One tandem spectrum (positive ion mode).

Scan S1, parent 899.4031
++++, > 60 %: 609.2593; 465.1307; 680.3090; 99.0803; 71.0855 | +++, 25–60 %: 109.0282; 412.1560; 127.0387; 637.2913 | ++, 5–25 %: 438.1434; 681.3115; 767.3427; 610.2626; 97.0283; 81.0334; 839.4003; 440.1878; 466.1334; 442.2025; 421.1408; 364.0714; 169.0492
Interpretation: Best ion formula, uncertain: C42H68KO18+. Another ion of the same compound would help confirm this. Eluted at 465 s.

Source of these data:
Organism: Alternaria
Acquired on: Q Exactive
Study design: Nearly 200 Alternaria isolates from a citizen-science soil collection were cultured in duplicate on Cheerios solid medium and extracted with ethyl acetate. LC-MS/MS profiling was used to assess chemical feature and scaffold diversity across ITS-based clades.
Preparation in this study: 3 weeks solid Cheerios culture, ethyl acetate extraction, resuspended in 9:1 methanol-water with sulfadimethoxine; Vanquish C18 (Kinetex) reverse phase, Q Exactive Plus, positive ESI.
Run details: method: C18 reverse phase, positive ESI, Q Exactive; time: 3 weeks; extract: ethyl acetate; material: fungal culture extract
Study: Chemical and Genetic Fungal Diversity
